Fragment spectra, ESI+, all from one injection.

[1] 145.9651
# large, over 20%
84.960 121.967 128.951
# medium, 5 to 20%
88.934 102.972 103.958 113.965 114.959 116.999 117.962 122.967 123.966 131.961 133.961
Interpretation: Reads as inorganic or metal-containing ion. Estimated probability 0.65. Retention 15.0 min.

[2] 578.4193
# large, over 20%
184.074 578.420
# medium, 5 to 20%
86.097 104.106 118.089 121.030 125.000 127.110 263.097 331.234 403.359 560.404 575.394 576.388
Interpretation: Likely the lipid LPC 22:1 (C30H60NO7P, [M+H]+). Estimated probability 0.74. Retention 9.8 min.
Annotated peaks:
- 86.097 C5H12N+
- 121.030 C7H5O2+
- 125.000 C2H6O4P+
- 184.074 C5H15NO4P+
- 403.359 C27H47O2+
- 578.420 C30H61NO7P+ (precursor)

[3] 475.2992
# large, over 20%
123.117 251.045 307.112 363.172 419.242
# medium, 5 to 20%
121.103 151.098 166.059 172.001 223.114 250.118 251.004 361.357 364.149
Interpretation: Best ion formula, uncertain: C28H44O4P+. Retention 12.8 min.

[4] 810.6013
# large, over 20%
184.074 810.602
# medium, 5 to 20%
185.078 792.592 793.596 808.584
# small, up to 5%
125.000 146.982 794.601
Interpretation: Likely formula C46H84NO8P ([M+H]+, ion C46H85NO8P+). Likely class: Glycerophospholipids. A better scan would help confirm this. Estimated probability 0.90. Retention 13.1 min.
Annotated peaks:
- 125.000 C2H6O4P+
- 184.074 C5H15NO4P+
- 792.592 C46H83NO7P+
- 810.602 C46H85NO8P+ (precursor)

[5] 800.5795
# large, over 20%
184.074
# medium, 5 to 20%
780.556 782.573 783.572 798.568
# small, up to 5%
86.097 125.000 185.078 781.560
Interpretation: Best ion formula, uncertain: C44H83NO9P+. Likely class: Glycerophospholipids. Estimated probability 0.88. Retention 12.2 min.
Annotated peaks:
- 125.000 C2H6O4P+
- 184.074 C5H15NO4P+
- 782.573 C44H81NO8P+

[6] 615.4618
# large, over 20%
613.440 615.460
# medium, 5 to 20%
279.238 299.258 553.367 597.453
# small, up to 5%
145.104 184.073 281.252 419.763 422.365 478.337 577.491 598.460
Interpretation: Best ion formula, uncertain: C36H64NaO6+. A better scan would help confirm this. Retention 10.4 min.

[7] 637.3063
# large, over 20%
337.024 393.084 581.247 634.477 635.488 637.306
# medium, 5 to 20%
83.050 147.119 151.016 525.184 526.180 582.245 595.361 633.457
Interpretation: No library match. Formula: undetermined. Mass differences fit C4H8 to 581.247. By mass alone: 83.050 C5H7O+. Retention 10.5 min.

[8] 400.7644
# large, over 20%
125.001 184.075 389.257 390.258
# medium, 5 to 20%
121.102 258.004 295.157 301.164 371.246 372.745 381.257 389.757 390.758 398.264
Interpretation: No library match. Formula: undetermined. By mass alone: 121.102 C9H13+. Retention 14.5 min.

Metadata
Source: Homo sapiens
Acquired on: maXis 4G
Preparation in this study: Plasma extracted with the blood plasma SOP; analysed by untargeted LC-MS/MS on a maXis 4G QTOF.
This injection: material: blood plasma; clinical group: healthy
Study: Nobel twin study blood plasma
Keywords: blood, serum, twins, NAFLD, Cirrhosis
MassIVE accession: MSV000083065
